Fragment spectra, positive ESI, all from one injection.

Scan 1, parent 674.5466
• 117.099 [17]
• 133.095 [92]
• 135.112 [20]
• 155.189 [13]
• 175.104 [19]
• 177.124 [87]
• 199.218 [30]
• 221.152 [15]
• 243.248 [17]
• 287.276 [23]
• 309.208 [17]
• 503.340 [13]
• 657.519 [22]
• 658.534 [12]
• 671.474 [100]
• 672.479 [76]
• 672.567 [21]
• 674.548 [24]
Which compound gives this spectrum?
Losses from the precursor: NH3 to 657.519. Elutes at 2.4 min.

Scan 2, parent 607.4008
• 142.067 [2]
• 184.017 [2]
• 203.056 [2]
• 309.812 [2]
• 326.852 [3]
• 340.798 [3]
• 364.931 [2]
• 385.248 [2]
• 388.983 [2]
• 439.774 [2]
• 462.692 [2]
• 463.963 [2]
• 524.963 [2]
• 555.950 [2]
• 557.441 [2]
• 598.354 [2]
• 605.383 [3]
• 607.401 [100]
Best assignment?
Tentative composition C29H60NaO11+. Another ion of the same compound would help confirm this. Elutes at 18.2 min.

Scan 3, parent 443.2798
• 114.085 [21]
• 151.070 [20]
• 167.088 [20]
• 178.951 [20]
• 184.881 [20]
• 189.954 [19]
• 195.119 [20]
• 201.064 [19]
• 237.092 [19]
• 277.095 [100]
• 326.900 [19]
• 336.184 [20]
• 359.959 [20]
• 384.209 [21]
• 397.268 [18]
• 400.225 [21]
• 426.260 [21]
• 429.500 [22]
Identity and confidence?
Losses from the precursor: C3H9N to 384.209. Elutes at 2.6 min.

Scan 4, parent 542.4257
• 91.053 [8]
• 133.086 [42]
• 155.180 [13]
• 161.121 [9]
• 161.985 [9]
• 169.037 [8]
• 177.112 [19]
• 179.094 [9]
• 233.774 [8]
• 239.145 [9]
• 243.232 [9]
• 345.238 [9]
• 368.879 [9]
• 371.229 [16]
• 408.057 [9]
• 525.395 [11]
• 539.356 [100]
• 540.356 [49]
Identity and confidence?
Tentative composition C27H60NO9+. Some main peaks are unassigned, so the spectrum may be mixed. Elutes at 14.4 min.

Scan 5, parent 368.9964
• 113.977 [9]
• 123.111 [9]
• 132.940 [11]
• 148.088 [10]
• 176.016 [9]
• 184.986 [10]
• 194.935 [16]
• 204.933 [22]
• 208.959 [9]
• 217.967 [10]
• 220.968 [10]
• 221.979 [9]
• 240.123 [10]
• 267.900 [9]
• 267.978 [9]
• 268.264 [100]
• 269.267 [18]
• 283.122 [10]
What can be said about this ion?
Unknown. Elutes at 2.1 min.

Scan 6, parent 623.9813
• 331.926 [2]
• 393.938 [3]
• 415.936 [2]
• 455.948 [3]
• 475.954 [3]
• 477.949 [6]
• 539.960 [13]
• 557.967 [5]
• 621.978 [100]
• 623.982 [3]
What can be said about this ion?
Likely inorganic or metal-containing ion. Confidence 0.80. Elutes at 18.9 min.

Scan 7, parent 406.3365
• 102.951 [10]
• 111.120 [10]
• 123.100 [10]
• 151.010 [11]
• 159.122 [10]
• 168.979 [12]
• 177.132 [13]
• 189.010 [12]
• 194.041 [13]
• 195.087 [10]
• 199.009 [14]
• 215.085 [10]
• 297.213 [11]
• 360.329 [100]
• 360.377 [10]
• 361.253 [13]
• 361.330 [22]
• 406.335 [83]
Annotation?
Losses from the precursor: CH2O2 to 360.329. Elutes at 6.8 min.

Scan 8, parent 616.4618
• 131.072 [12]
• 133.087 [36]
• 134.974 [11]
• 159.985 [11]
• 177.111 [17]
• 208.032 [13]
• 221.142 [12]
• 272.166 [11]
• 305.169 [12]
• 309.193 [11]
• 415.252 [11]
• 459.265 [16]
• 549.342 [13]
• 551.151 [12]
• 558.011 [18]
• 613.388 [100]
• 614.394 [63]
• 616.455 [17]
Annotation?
Tentative composition C30H66NO11+. Some main peaks are unassigned, so the spectrum may be mixed. Elutes at 14.3 min.

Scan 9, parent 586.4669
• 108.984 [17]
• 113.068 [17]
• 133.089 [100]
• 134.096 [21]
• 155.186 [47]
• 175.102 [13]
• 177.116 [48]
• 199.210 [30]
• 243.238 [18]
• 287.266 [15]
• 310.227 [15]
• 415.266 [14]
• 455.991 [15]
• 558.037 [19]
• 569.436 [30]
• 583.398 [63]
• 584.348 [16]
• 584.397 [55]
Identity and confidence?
Tentative composition C33H64NO7+. Some main peaks are unassigned, so the spectrum may be mixed. Elutes at 14.4 min.

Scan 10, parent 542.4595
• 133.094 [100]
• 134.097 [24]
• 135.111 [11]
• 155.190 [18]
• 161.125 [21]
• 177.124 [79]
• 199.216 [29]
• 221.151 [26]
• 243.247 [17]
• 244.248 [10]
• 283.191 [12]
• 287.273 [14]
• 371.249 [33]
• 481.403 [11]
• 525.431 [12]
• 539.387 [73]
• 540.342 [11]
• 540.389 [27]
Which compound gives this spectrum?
Losses from the precursor: NH3 to 525.431. Elutes at 2.4 min.

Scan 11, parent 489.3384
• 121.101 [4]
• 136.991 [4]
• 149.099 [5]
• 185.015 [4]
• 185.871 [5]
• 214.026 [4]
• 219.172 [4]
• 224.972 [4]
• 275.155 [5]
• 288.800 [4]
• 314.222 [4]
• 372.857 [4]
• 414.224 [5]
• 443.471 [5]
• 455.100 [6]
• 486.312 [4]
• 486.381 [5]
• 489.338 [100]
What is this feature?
Tentative composition C24H50NaO8+. Another ion of the same compound would help confirm this. Elutes at 18.3 min.

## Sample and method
Mass spectrometer: maXis
Study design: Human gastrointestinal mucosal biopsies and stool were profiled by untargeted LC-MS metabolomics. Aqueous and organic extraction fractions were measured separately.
Sample: method: organic extract, maXis; run type: blank
Project: Human dataset
